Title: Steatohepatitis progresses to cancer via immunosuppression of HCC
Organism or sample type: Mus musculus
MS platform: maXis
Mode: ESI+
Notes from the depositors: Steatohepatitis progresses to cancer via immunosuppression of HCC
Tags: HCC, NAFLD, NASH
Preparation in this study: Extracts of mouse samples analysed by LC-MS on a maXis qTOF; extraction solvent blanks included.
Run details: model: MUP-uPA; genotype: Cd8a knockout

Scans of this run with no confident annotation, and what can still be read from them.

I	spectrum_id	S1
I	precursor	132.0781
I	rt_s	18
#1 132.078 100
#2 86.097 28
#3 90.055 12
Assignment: Composition C4H10N3O2+; not identified further.

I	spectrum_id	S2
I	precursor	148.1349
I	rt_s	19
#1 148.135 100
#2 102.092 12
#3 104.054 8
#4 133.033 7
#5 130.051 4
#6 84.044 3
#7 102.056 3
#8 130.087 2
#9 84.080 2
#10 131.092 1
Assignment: Best ion formula, uncertain: C7H18NO2+. A better scan would help confirm this.

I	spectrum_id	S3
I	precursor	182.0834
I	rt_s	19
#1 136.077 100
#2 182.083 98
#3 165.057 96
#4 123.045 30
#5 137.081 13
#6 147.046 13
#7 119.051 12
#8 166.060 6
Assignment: Likely Tyrosine, NC(Cc1ccc(O)cc1)C(=O)O (C9H11NO3, [M+H]+).
Peak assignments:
- 182.083 precursor
- 165.057 C9H9O3+ (NH3 lost)
- 147.046 C9H7O2+ (H2O + NH3 lost)
- 136.077 C8H10NO+ tyrosine immonium
- 123.045 C7H7O2+ (C2H5NO lost)
- 119.051 C8H7O+ (CH5NO2 lost)
Structure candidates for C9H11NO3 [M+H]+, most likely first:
- 0.90 Tyrosine, NC(Cc1ccc(O)cc1)C(=O)O
- 0.10 not listed

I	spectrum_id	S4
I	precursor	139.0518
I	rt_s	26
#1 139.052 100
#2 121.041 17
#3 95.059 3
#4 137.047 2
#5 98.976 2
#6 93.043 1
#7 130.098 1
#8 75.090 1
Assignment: Tentatively Urocanic acid, O=C(O)C=Cc1cnc[nH]1 (C6H6N2O2, [M+H]+). A better scan would help confirm this.
Peak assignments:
- 121.041 C6H5N2O+ (H2O lost)
Structure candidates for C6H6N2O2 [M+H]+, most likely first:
- 0.61 Urocanic acid, O=C(O)C=Cc1cnc[nH]1
- 0.39 not listed

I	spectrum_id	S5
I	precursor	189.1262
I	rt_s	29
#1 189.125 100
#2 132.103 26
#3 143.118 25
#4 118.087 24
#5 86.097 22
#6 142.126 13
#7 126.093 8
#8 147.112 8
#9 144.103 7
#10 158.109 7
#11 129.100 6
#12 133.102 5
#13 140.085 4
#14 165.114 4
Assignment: Likely formula C8H16N2O3 ([M+H]+, ion C8H17N2O3+). A better scan would help confirm this.
Peak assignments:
- 189.125 precursor
- 144.103 C7H14NO2+ (CH3NO lost)
- 143.118 C7H15N2O+ (CH2O2 lost)
- 132.103 C6H14NO2+ (C2H3NO lost)
- 126.093 C7H12NO+ (CH5NO2 lost)
- 118.087 C5H12NO2+ (C3H5NO lost)
- 86.097 C5H12N+ (C3H5NO3 lost)

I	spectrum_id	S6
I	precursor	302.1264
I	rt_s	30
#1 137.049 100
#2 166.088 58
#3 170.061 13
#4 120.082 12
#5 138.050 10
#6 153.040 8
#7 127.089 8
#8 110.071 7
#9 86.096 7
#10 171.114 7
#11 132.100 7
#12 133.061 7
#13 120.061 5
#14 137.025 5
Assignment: Best ion formula, uncertain: C14H16N5O3+.
Peak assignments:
- 170.061 C11H8NO+ (C3H8N4O2 lost)
- 166.088 C9H12NO2+ (C5H4N4O lost)
- 137.025 C7H5O3+ (C7H11N5 lost)
- 133.061 C4H9N2O3+ (C10H7N3 lost)
- 127.089 C6H11N2O+ (C8H5N3O2 lost)
- 120.082 C8H10N+ (C6H6N4O3 lost)
- 110.071 C5H8N3+ (C9H8N2O3 lost)
Structure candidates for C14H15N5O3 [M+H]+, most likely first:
- 0.14 CCOc1ccccc1NC(=O)C1CC(=O)n2ncnc2N1
- 0.86 not listed

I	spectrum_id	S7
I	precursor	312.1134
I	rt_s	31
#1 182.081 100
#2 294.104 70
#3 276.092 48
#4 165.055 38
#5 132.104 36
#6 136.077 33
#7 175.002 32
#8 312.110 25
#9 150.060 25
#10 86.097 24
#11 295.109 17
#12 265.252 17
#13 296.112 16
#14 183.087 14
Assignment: Likely formula C11H21NO7S ([M+H]+, ion C11H22NO7S+).
Peak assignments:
- 312.110 precursor
- 294.104 C11H20NO6S+ (H2O lost)
- 276.092 C11H18NO5S+ (2 H2O lost)
- 182.081 C9H12NO3+ (C2H10O4S lost)
- 165.055 C9H9O3+ (C2H13NO4S lost)
- 150.060 C5H12NO2S+ (C6H10O5 lost)
- 136.077 C8H10NO+ (C3H12O6S lost)
- 132.104 C6H14NO2+ (C5H8O5S lost)
- 86.097 C5H12N+

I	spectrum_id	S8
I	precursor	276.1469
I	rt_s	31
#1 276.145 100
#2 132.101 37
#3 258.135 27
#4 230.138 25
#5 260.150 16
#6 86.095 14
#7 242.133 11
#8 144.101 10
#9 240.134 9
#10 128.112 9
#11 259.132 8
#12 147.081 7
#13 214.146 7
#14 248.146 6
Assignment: Best ion formula, uncertain: C12H22NO6+.

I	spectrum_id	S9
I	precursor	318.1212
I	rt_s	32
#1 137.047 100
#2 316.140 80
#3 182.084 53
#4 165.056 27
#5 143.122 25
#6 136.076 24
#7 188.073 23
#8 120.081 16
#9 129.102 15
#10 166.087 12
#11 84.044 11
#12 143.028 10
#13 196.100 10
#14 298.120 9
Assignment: Unassigned.

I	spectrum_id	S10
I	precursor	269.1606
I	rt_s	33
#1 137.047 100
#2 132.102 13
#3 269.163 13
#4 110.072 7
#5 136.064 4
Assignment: Likely formula C12H20N4O3 ([M+H]+, ion C12H21N4O3+). A better scan would help confirm this.
Peak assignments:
- 269.163 precursor
- 137.047 C5H5N4O+ (C7H16O2 lost)
- 132.102 C6H14NO2+ (C6H7N3O lost)
- 110.072 C5H8N3+ (C7H13NO3 lost)
Structure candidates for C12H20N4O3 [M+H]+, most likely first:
- 0.16 Histidinyl-Leucine, CC(C)CC(NC(=O)C(N)Cc1c[nH]cn1)C(=O)O
- 0.10 Histidinyl-Isoleucine, CCC(C)C(NC(=O)C(N)Cc1c[nH]cn1)C(=O)O
- 0.74 not listed

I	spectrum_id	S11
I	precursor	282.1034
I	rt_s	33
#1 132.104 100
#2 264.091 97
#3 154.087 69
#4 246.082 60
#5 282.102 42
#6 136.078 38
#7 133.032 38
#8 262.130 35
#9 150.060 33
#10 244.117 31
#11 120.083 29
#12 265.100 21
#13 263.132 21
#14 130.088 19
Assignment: Mass differences fit 2 H2O to 246.082, C5H8O4 to 150.060. Low-mass fragments fit 132.104 C6H14NO2+. Ranked ion formulas (unconfirmed): C10H20NO6S+ (score 0.09, explains 70%).

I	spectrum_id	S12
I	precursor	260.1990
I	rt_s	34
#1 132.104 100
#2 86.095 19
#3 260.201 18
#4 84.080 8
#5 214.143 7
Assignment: Tentatively Lysyl-Isoleucine, CCC(C)C(NC(=O)C(N)CCCCN)C(=O)O or a related isomer (C12H25N3O3, [M+H]+). A better scan would help confirm this.
Peak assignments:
- 260.201 precursor
- 132.104 C6H14NO2+ (C6H12N2O lost)
- 84.080 C5H10N+ (C7H16N2O3 lost)

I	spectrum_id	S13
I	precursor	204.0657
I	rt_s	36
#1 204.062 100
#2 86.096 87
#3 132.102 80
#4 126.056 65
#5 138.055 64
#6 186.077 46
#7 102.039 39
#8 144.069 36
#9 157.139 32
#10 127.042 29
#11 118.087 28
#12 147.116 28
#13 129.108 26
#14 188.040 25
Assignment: Unknown.

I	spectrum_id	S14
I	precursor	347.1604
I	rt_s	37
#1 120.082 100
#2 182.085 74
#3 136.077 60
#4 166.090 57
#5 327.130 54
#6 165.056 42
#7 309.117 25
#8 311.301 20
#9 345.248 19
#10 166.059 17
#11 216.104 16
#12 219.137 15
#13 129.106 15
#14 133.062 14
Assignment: Likely formula C18H22N2O5 ([M+H]+, ion C18H23N2O5+). A better scan would help confirm this.
Peak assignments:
- 216.104 C13H14NO2+ (C5H9NO3 lost)
- 165.056 C9H9O3+ (C9H14N2O2 lost)
- 136.077 C8H10NO+
- 133.062 C4H9N2O3+
- 120.082 C8H10N+

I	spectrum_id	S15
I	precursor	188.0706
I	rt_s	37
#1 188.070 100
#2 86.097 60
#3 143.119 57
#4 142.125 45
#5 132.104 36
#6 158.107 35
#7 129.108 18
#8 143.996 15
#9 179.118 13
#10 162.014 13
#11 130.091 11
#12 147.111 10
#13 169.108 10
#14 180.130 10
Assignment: Best ion formula, uncertain: C11H10NO2+. Possibly formed in the source. Much of the strong signal is not assigned to this ion.

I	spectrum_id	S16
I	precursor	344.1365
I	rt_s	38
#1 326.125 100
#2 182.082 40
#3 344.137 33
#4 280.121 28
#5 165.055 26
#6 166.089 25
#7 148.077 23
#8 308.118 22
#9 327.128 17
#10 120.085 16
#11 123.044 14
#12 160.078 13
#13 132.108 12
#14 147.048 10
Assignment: Tentatively N-(1-deoxy-fructopyranos-1-yl)-tyrosine betaine, O=C(O)C(Cc1ccc(O)cc1)NCC1(O)OCC(O)C(O)C1O or a related isomer (C15H21NO8, [M+H]+). Class: Carboxylic acids and derivatives.
Peak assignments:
- 344.137 precursor
- 326.125 C15H20NO7+ (H2O lost)
- 308.118 C15H18NO6+ (2 H2O lost)
- 280.121 C14H18NO5+ (CH2O2 + H2O lost)
- 182.082 C9H12NO3+ (C6H10O5 lost)
- 166.089 C9H12NO2+ (C6H10O6 lost)
- 165.055 C9H9O3+ (C6H13NO5 lost)
- 160.078 C10H10NO+ (C5H12O7 lost)
- 148.077 C9H10NO+ (C6H12O7 lost)
- 123.044 C7H7O2+
Structure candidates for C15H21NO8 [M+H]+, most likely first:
- 0.25 N-(1-deoxy-fructopyranos-1-yl)-tyrosine betaine, O=C(O)C(Cc1ccc(O)cc1)NCC1(O)OCC(O)C(O)C1O
- 0.17 N-Fructosyl tyrosine, O=C(O)C(Cc1ccc(O)cc1)NCC1(O)OC(CO)C(O)C1O
- 0.58 not listed

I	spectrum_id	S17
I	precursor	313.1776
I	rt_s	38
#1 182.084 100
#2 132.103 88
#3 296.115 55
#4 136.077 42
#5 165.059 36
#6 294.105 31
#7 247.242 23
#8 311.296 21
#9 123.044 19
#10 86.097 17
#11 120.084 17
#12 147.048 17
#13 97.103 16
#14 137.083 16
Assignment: Low-mass fragments fit 97.103 C7H13+, 86.097 C5H12N+.

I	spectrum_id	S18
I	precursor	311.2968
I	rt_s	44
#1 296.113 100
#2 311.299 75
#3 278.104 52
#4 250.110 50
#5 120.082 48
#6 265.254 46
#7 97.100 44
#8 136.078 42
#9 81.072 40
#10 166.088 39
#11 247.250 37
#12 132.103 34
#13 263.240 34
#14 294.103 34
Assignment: Mass differences fit C2H6O to 265.254. Low-mass fragments fit 81.072 C6H9+.

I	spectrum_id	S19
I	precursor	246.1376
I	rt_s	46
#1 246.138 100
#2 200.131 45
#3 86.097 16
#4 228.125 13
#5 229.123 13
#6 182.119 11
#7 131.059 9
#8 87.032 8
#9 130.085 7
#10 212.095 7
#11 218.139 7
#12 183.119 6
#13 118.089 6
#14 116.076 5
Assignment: Low-mass fragments fit 86.097 C5H12N+.

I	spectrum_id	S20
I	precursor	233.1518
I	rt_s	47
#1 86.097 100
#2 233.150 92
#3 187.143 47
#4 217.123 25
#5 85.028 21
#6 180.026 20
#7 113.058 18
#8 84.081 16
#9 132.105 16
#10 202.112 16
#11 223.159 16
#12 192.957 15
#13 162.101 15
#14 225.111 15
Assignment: Best ion formula, uncertain: C10H21N2O4+.

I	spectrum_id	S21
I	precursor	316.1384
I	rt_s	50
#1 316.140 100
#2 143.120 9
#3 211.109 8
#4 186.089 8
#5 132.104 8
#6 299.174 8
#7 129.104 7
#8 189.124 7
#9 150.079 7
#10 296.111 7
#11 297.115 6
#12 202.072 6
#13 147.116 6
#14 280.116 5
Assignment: Best ion formula, uncertain: C12H23NNaO7+. Another ion of the same compound would help confirm this.

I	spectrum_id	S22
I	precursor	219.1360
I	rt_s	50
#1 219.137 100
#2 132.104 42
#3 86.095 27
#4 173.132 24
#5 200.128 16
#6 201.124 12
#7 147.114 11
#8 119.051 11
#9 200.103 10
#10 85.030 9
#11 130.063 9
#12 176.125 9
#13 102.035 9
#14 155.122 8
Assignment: Tentatively Serylleucine, CC(C)CC(NC(=O)C(N)CO)C(=O)O or a related isomer (C9H18N2O4, [M+H]+).

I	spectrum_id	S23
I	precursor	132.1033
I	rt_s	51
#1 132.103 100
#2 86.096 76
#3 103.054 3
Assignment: Likely formula C6H13NO2 ([M+H]+, ion C6H14NO2+). A better scan would help confirm this.
Peak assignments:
- 132.103 precursor
- 86.096 C5H12N+ (CH2O2 lost)
Structure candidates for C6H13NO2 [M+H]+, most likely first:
- 0.27 Isoleucine, CCC(C)C(N)C(=O)O
- 0.04 Leucine, CC(C)CC(N)C(=O)O
- 0.69 not listed

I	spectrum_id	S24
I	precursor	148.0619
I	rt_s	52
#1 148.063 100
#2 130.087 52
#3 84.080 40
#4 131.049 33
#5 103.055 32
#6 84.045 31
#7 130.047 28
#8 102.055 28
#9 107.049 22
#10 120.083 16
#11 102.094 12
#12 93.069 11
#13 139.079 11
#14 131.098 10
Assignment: Best ion formula, uncertain: C5H10NO4+. A better scan would help confirm this.

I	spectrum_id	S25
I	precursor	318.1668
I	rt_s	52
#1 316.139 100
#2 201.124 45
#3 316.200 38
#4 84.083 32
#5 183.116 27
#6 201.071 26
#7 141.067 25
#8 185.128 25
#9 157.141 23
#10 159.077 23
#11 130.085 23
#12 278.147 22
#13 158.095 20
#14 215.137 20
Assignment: Best ion formula, uncertain: C13H24N3O6+. A better scan would help confirm this.

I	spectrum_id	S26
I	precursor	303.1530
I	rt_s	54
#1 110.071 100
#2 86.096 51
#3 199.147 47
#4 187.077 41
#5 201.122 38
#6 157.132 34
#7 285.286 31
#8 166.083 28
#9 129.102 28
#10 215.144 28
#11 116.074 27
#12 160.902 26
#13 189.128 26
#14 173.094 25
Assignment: Low-mass fragments fit 86.096 C5H12N+.

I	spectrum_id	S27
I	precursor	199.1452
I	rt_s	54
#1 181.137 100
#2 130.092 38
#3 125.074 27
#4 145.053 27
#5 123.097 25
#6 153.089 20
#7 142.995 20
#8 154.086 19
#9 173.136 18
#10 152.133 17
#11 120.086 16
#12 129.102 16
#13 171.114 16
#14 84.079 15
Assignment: Mass differences fit C2H4 to 171.114.

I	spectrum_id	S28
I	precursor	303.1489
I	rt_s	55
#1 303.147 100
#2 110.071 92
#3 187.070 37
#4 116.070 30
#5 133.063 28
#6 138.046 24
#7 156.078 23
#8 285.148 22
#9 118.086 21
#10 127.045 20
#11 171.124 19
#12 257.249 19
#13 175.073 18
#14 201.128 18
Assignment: Low-mass fragments fit 118.086 C5H12NO2+.

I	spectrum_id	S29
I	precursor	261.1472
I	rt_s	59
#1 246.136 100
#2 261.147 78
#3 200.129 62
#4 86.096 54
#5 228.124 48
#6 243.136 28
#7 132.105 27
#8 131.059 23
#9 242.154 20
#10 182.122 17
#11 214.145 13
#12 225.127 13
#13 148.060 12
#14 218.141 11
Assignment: Likely formula C11H20N2O5 ([M+H]+, ion C11H21N2O5+).
